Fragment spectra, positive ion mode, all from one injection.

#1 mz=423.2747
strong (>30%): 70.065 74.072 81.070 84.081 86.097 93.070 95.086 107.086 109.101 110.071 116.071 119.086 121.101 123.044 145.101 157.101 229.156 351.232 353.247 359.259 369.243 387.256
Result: Mass differences fit 2 H2O to 387.256, 3 H2O to 369.243, CH2O2 + H2O to 359.259. By mass alone: 157.101 C12H13+, 145.101 C11H13+, 119.086 C9H11+, 116.071 C5H10NO2+, 110.071 C5H8N3+, 109.101 C8H13+, 107.086 C8H11+, 95.086 C7H11+, 93.070 C7H9+, 86.097 C5H12N+, 84.081 C5H10N+, 81.070 C6H9+, 74.072 C2H8N3+, 70.065 C4H8N+. Often a marker: 110.071 (histidine immonium), 86.097 (leucine or isoleucine immonium), 84.081 (lysine or pipecolate immonium); isomers are possible. Formula: undetermined. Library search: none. Eluted at 187 s.

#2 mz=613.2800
strong (>30%): 126.022 [C2H8NO3S+] 337.252 462.267 [C22H40NO9+] 480.278 [C22H42NO10+]
medium (5-30%): 70.065 [C4H8N+] 84.081 [C5H10N+] 86.096 [C5H12N+] 110.071 116.070 [C5H10NO2+] 159.117 [C12H15+] 180.102 [C10H14NO2+] 199.148 [C15H19+] 208.063 [C7H14NO4S+] 209.132 213.164 [C16H21+] 227.143 [C16H19O+] 227.179 [C17H23+] 319.241 338.255 463.269 481.280 498.289
Result: [M+NH4]+ of C26H45NO10S2; a weak lead is 3-Sulfocholyltaurine, CC(CCC(=O)NCCS(=O)(=O)O)C1CCC2C3C(O)CC4CC(OS(=O)(=O)O)CCC4(C)C3CC(O)C12C or something close to it. Class: Steroids and steroid derivatives. Confidence 0.52. Eluted at 188 s.
Chance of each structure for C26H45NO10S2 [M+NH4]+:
3-Sulfocholyltaurine, CC(CCC(=O)NCCS(=O)(=O)O)C1CCC2C3C(O)CC4CC(OS(=O)(=O)O)CCC4(C)C3CC(O)C12C, p=28%
CC(CCC(=O)NCCS(=O)(=O)O)C1CCC2C3C(OS(=O)(=O)O)CC4CC(O)CCC4(C)C3CC(O)C12C, p=14%
CC(CCC(=O)NCCS(=O)(=O)O)C1CCC2C3C(O)CC4CC(O)CCC4(C)C3CC(OS(=O)(=O)O)C12C (in silico), p=3%
not listed, p=55%

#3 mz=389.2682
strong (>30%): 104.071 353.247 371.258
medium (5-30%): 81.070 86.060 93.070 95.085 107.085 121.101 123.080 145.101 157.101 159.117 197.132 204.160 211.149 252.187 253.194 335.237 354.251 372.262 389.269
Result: Best ion formula, uncertain: C24H37O4+. Some main peaks are unassigned, so the spectrum may be mixed. Eluted at 188 s.

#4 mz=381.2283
strong (>30%): 147.117 [C11H15+] 175.112 [C12H15O+] 193.122 [C12H17O2+] 345.206 [C21H29O4+ loss of 2 H2O] 363.217 [C21H31O5+ loss of H2O]
medium (5-30%): 81.070 [C6H9+] 91.054 [C7H7+] 95.086 [C7H11+] 105.070 [C8H9+] 107.086 [C8H11+] 119.086 [C9H11+] 147.044 [C9H7O2+] 148.121 176.115 194.126 228.048 235.144 346.209 364.218 381.225 [precursor]
weak (<5%): 84.081 327.194 [C21H27O3+ loss of 3 H2O]
Result: Ion C21H33O6+, likely [M+H]+ of C21H32O6; structure open. Confidence 0.74. Eluted at 189 s.

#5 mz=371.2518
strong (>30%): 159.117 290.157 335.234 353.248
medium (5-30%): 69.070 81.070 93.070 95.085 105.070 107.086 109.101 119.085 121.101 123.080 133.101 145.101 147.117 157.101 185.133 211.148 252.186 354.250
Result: By mass alone: 159.117 C12H15+, 157.101 C12H13+, 147.117 C11H15+, 145.101 C11H13+, 119.085 C9H11+, 109.101 C8H13+, 107.086 C8H11+, 105.070 C8H9+, 95.085 C7H11+, 93.070 C7H9+, 81.070 C6H9+, 69.070 C5H9+. Formula: undetermined. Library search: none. Eluted at 190 s.

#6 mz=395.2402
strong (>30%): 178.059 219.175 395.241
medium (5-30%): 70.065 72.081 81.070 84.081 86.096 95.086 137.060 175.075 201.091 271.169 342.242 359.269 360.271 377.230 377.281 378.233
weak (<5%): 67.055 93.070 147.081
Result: Mass differences fit H2O to 377.230. By mass alone: 95.086 C7H11+, 93.070 C7H9+, 86.096 C5H12N+, 84.081 C5H10N+, 81.070 C6H9+, 72.081 C4H10N+, 70.065 C4H8N+, 67.055 C5H7+. Often a marker: 86.096 (leucine or isoleucine immonium), 84.081 (lysine or pipecolate immonium), 70.065 (proline immonium); isomers are possible. Formula: undetermined. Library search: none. Eluted at 192 s.

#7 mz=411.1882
strong (>30%): 147.044 [C9H7O2+ coumaroyl acylium] 177.055 [C10H9O3+ feruloyl acylium]
medium (5-30%): 72.081 [C4H10N+] 81.070 [C6H9+] 97.101 [C7H13+] 125.096 [C8H13O+] 145.028 [C9H5O2+] 178.058 189.112 [C9H17O4+] 218.117 [C13H16NO2+ (*CCCCNC(=O)C=Cc1ccc(O)cc1)] 235.144 [C13H19N2O2+ (*NCCCCNC(=O)C=Cc1ccc(O)cc1)] 265.154 [C14H21N2O3+] 277.216 279.232 393.225
weak (<5%): 89.107 [C4H13N2+] 95.086 [C7H11+]
Result: Likely COc1cc(C=CC(=O)NCCCCNC(=O)C=Cc2ccc(O)cc2)ccc1O (C23H26N2O5, [M+H]+). Class: Cinnamic acids and derivatives. Confidence 0.71. Eluted at 192 s.
Chance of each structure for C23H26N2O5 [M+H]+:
COc1cc(C=CC(=O)NCCCCNC(=O)C=Cc2ccc(O)cc2)ccc1O, p=71%
Coumaroyl feruloylputrescine, COc1cc(C=CC(=O)N(CCCCN)C(=O)C=Cc2ccc(O)cc2)ccc1O, p=4%
not listed, p=25%

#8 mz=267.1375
strong (>30%): 107.049 [C7H7O+] 133.065 [C9H9O+]
medium (5-30%): 108.052 121.065 [C8H9O+] 147.080 [C10H11O+] 159.080 [C11H11O+] 173.096 [C12H13O+ loss of C6H6O] 222.112 267.136 [precursor]
Result: Ion C18H19O2+, likely [M+H]+ of C18H18O2; structure open. Confidence 0.78. Eluted at 192 s.
Chance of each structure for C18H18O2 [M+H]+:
4b,5,6,10b,11,12-hexahydrochrysene-2,8-diol, Oc1ccc2c(c1)CCC1c3ccc(O)cc3CCC21, p=8%
Oc1ccc2c(c1)CCC1(C2)Cc2ccc(O)cc2C1, p=5%
Oc1ccc2c(c1)CC1(CC2)Cc2ccc(O)cc2C1, p=4%
not listed, p=83%

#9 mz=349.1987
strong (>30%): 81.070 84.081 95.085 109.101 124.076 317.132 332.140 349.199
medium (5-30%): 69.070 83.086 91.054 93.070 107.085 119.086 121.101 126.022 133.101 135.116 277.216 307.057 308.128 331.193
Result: By mass alone: 135.116 C10H15+, 119.086 C9H11+, 109.101 C8H13+, 107.085 C8H11+, 95.085 C7H11+, 93.070 C7H9+, 91.054 C7H7+, 84.081 C5H10N+, 83.086 C6H11+, 81.070 C6H9+, 69.070 C5H9+. Often a marker: 91.054 (benzyl or tropylium), 84.081 (lysine or pipecolate immonium); isomers are possible. Formula: undetermined. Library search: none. Eluted at 193 s.

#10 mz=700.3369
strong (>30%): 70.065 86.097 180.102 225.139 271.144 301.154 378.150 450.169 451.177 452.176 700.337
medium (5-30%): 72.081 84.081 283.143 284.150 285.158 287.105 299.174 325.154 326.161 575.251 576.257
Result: By mass alone: 86.097 C5H12N+, 84.081 C5H10N+, 72.081 C4H10N+, 70.065 C4H8N+. Often a marker: 86.097 (leucine or isoleucine immonium), 84.081 (lysine or pipecolate immonium), 70.065 (proline immonium); isomers are possible. Formula: undetermined. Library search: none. Eluted at 193 s.

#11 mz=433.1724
strong (>30%): 124.039 [C6H6NO2+] 433.172 [precursor]
medium (5-30%): 67.055 [C5H7+] 69.070 [C5H9+] 70.065 [C4H8N+] 81.070 [C6H9+] 83.086 [C6H11+] 84.081 [C5H10N+] 86.096 [C5H12N+] 95.086 [C7H11+] 99.080 [C6H11O+] 107.086 [C8H11+] 109.101 [C8H13+] 119.085 [C9H11+] 121.101 125.096 [C8H13O+] 133.101 135.117 [C10H15+] 146.081 [C6H12NO3+] 147.116 [C11H15+] 180.101 [C10H14NO2+] 255.210
Result: Tentatively COc1cc(C=CC(=O)NCCCCNC(=O)C=Cc2ccc(O)cc2)ccc1O (C23H26N2O5, [M+Na]+). Class: Cinnamic acids and derivatives. This ion alone may not settle the call. Confidence 0.66. Eluted at 193 s.

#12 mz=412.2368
strong (>30%): 81.070 [C6H9+] 95.085 [C7H11+] 147.044 [C9H7O2+] 177.054 [C10H9O3+] 189.112 [C9H17O4+] 277.216 279.231 395.240 412.237 [precursor]
medium (5-30%): 67.055 [C5H7+] 72.081 93.070 [C7H9+] 97.101 [C7H13+] 99.080 [C6H11O+] 107.086 [C8H11+] 109.101 [C8H13+] 125.096 [C8H13O+] 145.029 [C9H5O2+] 151.112 [C10H15O+] 161.132 [C12H17+] 235.144 393.225
Result: Best ion formula, uncertain: C18H38NO7S+. A better scan would help confirm this. Confidence 0.69. Eluted at 194 s.

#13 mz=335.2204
strong (>30%): 110.071 130.065 156.077
medium (5-30%): 81.070 [C6H9+] 95.085 [C7H11+] 107.086 [C8H11+] 109.101 [C8H13+] 119.085 [C9H11+] 121.101 124.076 133.101 137.096 [C9H13O+] 145.101 [C11H13+] 152.082 201.164 [C15H21+] 210.112 237.185 [C15H25O2+ loss of C5H6O2] 247.169 [C16H23O2+ loss of C4H8O2] 265.179 [C16H25O3+ loss of C4H6O] 271.205 [C19H27O+ loss of CH2O2 + H2O] 283.190 [C16H27O4+ loss of C4H4] 317.210 [C20H29O3+ loss of H2O]
Result: Best ion formula, uncertain: C20H31O4+. Confidence 0.59. Eluted at 194 s.

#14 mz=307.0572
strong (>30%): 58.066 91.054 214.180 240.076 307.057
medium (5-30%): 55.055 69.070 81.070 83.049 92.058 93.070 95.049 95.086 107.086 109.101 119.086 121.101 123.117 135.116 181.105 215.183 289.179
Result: By mass alone: 123.117 C9H15+, 119.086 C9H11+, 109.101 C8H13+, 107.086 C8H11+, 95.086 C7H11+, 93.070 C7H9+, 91.054 C7H7+, 81.070 C6H9+, 69.070 C5H9+, 58.066 C3H8N+, 55.055 C4H7+. Often a marker: 91.054 (benzyl or tropylium); isomers are possible. Formula: undetermined. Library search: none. Eluted at 195 s.

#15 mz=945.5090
strong (>30%): 85.028 [C4H5O2+] 141.018 [C6H5O4+] 421.347 [C30H45O+] 439.357 [C30H47O2+]
medium (5-30%): 91.039 [C3H7O3+] 95.086 [C7H11+] 97.028 [C5H5O2+] 109.101 [C8H13+] 127.039 [C6H7O3+] 133.101 135.117 [C10H15+] 145.049 [C6H9O4+] 149.133 [C11H17+] 161.133 [C12H17+] 163.060 [C6H11O5+] 177.163 [C13H21+] 189.164 [C14H21+] 201.163 [C15H21+] 215.180 [C16H23+] 219.175 [C15H23O+] 422.348 440.362
Result: Ion C47H77O19+, likely [M+H]+ of C47H76O19; structure open. Confidence 0.99. Eluted at 195 s.
Chance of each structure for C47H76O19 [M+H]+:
Kudzusaponin SA2, CC1(C)CC2C3=CCC4C5(C)CCC(OC6OC(C(=O)O)C(O)C(O)C6OC6OC(CO)C(O)C(O)C6O)C(C)(CO)C5CCC4(C)C3(C)CCC2(C)C(OC2OCC(O)C(O)C2O)C1O, p=15%
not listed, p=85%

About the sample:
Species: Mus musculus
MS platform: Q Exactive
Study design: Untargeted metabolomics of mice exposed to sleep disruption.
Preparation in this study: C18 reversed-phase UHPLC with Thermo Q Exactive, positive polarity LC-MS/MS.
Treatment: sleep disruption (group not specified)
Method: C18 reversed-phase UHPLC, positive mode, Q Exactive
Strain: C57BL/6N
Data set: ONR MouseStudy
Keywords: Sleep disruption
